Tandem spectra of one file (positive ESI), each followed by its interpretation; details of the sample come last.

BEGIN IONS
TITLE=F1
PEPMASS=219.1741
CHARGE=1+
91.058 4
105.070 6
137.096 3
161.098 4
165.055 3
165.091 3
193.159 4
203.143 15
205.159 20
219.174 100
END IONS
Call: Ion formula probably C15H23O+. tR 0.3 min.
Peak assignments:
219.174 precursor
205.159 C14H21O+ (loss of CH2)
203.143 C14H19O+ (loss of CH4)
193.159 C13H21O+ (loss of C2H2)
137.096 C9H13O+ (loss of C6H10)
105.070 C8H9+ (loss of C7H14O)
Ranked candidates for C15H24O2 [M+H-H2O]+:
3,5-Di-tert-butyl-4-hydroxybenzyl alcohol, CC(C)(C)c1cc(CO)cc(C(C)(C)C)c1O 48%
2,6-di-tert-butyl-4-methoxyphenol, COc1cc(C(C)(C)C)c(O)c(C(C)(C)C)c1 7%
2,5-Di-tert-butyl-4-methoxyphenol, COc1cc(C(C)(C)C)c(O)cc1C(C)(C)C 3%
something else 42%

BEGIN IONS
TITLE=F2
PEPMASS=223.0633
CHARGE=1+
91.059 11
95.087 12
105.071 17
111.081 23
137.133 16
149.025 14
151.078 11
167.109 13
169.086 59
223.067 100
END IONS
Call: By mass alone: 111.081 C7H11O+. Formula: undetermined. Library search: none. tR 0.3 min.

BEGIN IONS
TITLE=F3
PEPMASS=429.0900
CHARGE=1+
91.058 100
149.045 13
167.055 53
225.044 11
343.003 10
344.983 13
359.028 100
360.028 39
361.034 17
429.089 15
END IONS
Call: Likely siloxane background ion. tR 0.3 min.

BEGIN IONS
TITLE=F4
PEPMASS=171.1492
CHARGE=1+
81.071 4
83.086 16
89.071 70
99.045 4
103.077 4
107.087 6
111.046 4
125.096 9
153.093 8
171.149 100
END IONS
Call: Likely formula C9H18N2O ([M+H]+, ion C9H19N2O+). tR 0.3 min.
Peak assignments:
171.149 precursor
125.096 C8H13O+ (loss of CH6N2)
89.071 C3H9N2O+ (loss of C6H10)
83.086 C6H11+ (loss of C3H8N2O)
Ranked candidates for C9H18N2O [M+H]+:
3-Cyclohexyl-1,1-dimethylurea, CN(C)C(=O)NC1CCCCC1 24%
1-Cyclohexyl-3-ethylurea, CCNC(=O)NC1CCCCC1 5%
something else 71%

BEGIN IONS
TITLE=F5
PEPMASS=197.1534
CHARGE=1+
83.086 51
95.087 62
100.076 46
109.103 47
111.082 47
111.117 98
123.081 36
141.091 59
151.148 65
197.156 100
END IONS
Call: Neutral losses: CH2O2 to 151.148, C4H8 to 141.091. By mass alone: 151.148 C11H19+, 123.081 C8H11O+, 111.117 C8H15+, 83.086 C6H11+. Formula: undetermined. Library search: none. tR 0.3 min.

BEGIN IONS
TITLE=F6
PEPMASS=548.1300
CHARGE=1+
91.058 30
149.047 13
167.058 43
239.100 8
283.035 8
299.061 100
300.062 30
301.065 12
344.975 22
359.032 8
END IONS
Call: Likely siloxane background ion. tR 0.3 min.

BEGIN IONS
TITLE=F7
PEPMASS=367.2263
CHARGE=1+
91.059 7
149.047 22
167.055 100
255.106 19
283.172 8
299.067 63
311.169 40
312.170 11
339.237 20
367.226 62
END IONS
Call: Likely siloxane background ion. tR 0.3 min.

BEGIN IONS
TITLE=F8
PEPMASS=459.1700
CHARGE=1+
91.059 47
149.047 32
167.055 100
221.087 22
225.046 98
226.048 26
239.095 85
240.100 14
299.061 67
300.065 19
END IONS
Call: Likely siloxane background ion. tR 0.3 min.

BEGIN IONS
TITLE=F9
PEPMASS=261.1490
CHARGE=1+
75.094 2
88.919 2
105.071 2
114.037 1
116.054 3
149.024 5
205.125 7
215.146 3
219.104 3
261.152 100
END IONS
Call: Neutral losses: C3H6 to 219.104. By mass alone: 105.071 C8H9+. Formula: undetermined. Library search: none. tR 0.3 min.

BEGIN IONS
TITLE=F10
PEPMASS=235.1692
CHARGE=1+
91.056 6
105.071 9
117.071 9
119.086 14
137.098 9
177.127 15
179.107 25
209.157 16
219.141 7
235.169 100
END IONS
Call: Likely formula C15H22O2 ([M+H]+, ion C15H23O2+). tR 0.3 min.
Peak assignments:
235.169 precursor
179.107 C11H15O2+ (loss of C4H8)
177.127 C12H17O+ (loss of C3H6O)
119.086 C9H11+ (loss of C6H12O2)
Ranked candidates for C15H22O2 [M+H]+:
Coprinol, Cc1c(O)c2c(c(C)c1CCO)CC(C)(C)C2 14%
Petasol, C=C(C)C1CC2(C)C(=CC1=O)CCC(O)C2C 6%
Guignarderemophilane E, C=C(C)C1CC2(C)C(=CC(=O)CC2C)CC1O 5%
something else 75%

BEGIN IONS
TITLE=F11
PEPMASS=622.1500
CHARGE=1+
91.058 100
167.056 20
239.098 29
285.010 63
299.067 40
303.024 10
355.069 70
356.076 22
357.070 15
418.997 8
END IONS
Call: Likely siloxane background ion. tR 0.3 min.

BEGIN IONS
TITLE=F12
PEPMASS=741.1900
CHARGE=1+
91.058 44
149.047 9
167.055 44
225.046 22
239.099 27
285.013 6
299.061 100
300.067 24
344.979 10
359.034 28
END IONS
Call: Likely siloxane background ion. tR 0.3 min.

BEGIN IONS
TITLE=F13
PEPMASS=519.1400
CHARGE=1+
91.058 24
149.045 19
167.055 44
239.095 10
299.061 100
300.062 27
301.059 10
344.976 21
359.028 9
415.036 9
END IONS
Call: Likely siloxane background ion. tR 0.3 min.

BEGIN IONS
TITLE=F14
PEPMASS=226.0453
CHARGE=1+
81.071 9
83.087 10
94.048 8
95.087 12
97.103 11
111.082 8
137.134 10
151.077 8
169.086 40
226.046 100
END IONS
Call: Formula: undetermined. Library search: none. tR 0.3 min.

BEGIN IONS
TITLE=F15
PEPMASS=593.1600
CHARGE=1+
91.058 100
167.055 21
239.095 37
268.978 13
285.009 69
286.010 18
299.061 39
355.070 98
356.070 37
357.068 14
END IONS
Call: Likely siloxane background ion. tR 0.3 min.

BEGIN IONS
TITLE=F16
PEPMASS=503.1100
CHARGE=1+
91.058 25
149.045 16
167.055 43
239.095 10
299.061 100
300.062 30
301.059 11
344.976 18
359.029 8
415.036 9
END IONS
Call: Likely siloxane background ion. tR 0.3 min.

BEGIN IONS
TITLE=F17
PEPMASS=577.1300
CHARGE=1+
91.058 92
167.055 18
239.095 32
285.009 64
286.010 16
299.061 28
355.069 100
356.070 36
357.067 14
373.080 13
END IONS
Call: Likely siloxane background ion. tR 0.3 min.

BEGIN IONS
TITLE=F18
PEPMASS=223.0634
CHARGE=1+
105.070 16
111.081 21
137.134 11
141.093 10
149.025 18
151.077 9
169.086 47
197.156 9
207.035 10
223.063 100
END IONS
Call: By mass alone: 111.081 C7H11O+, 105.070 C8H9+. Formula: undetermined. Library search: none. tR 0.4 min.

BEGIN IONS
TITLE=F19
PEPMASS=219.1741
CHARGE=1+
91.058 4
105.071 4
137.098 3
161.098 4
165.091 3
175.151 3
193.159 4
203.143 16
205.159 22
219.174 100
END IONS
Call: Ion formula probably C15H23O+. tR 0.4 min.
Peak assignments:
219.174 precursor
205.159 C14H21O+ (loss of CH2)
203.143 C14H19O+ (loss of CH4)
193.159 C13H21O+ (loss of C2H2)
Ranked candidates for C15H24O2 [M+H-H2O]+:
3,5-Di-tert-butyl-4-hydroxybenzyl alcohol, CC(C)(C)c1cc(CO)cc(C(C)(C)C)c1O 48%
2,6-di-tert-butyl-4-methoxyphenol, COc1cc(C(C)(C)C)c(O)c(C(C)(C)C)c1 7%
2,5-Di-tert-butyl-4-methoxyphenol, COc1cc(C(C)(C)C)c(O)cc1C(C)(C)C 3%
something else 42%

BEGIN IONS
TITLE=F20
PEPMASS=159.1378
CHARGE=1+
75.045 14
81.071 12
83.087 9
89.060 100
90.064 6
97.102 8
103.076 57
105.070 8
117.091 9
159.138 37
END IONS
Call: Ion formula probably C9H19O2+. This spectrum alone may not be enough to confirm it. tR 0.4 min.
Peak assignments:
159.138 precursor
117.091 C6H13O2+ (loss of C3H6)
103.076 C5H11O2+ (loss of C4H8)
97.102 C7H13+ (loss of C2H6O2)
75.045 C3H7O2+ (loss of C6H12)
Ranked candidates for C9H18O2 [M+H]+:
Perlargonic acid, CCCCCCCCC(=O)O 28%
7-methyloctanoic acid, CC(C)CCCCCC(=O)O 7%
4-Methyl-octanoic Acid, CCCCC(C)CCC(=O)O 4%
6-methyloctanoic acid, CCC(C)CCCCC(=O)O 4%
something else 57%

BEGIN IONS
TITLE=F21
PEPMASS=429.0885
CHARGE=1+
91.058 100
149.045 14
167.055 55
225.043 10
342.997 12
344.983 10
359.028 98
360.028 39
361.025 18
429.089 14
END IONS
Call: Likely siloxane background ion. tR 0.4 min.

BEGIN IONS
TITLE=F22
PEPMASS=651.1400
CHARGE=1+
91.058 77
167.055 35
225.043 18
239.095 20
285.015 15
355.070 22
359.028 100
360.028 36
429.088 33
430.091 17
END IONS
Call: Likely siloxane background ion. tR 0.4 min.

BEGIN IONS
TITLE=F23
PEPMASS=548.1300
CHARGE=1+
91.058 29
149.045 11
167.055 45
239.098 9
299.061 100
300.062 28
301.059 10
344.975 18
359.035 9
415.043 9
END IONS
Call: Likely siloxane background ion. tR 0.4 min.

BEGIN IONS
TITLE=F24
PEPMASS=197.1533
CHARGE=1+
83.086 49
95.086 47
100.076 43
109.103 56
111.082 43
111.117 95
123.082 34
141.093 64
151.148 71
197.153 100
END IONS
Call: Ion formula probably C12H21O2+. This spectrum alone may not be enough to confirm it. tR 0.4 min.

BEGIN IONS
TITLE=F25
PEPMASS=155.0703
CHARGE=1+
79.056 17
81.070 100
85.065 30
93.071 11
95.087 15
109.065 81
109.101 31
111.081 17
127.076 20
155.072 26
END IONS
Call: Ion formula probably C8H11O3+. This spectrum alone may not be enough to confirm it. tR 0.4 min.
Peak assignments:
155.072 precursor
127.076 C7H11O2+ (loss of CO)
111.081 C7H11O+ (loss of CO2)
109.065 C7H9O+ (loss of CH2O2)
85.065 C5H9O+ (loss of C3H2O2)
81.070 C6H9+ (loss of C2H2O3)

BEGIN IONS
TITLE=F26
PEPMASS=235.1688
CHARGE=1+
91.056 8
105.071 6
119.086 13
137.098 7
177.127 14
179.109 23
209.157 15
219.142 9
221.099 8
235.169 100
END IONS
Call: Ion formula probably C15H23O2+. tR 0.4 min.

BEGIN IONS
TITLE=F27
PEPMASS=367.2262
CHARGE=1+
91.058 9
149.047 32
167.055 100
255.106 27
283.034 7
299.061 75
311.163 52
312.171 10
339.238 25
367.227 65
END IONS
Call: Likely siloxane background ion. tR 0.4 min.

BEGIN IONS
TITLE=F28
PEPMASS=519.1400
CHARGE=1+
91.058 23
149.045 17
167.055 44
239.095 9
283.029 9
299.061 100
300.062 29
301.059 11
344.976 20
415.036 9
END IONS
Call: Likely siloxane background ion. tR 0.4 min.

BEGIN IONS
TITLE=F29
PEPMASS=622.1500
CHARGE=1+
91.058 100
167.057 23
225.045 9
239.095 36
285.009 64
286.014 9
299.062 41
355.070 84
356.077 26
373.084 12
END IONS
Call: Likely siloxane background ion. tR 0.4 min.

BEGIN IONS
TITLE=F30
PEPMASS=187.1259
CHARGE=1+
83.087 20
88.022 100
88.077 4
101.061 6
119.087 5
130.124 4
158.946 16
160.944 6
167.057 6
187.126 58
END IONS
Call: Ion formula probably C9H19N2S+. This scan alone may not settle the call. tR 0.4 min.
Peak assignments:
187.126 precursor
88.022 C3H6NS+ (loss of C6H13N)
Ranked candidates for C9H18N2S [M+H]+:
3-cyclohexyl-1,1-dimethylthiourea, CN(C)C(=S)NC1CCCCC1 39%
something else 61%

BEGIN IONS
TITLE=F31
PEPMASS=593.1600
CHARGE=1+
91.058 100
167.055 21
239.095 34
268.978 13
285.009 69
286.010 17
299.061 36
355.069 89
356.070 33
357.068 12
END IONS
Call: Likely siloxane background ion. tR 0.4 min.

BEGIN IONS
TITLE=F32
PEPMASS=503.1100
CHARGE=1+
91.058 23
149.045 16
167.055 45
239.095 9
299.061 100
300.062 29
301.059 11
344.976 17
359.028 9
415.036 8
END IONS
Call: Likely siloxane background ion. tR 0.4 min.

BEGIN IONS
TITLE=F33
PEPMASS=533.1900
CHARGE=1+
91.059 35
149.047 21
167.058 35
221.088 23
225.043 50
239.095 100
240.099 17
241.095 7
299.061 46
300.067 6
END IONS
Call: Likely siloxane background ion. tR 0.4 min.

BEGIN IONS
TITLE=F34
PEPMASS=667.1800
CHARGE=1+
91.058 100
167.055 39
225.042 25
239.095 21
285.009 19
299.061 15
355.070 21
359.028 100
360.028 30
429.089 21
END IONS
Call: Likely siloxane background ion. tR 0.4 min.

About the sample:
Acquired on: Q Exactive
Run type: blank
Dataset: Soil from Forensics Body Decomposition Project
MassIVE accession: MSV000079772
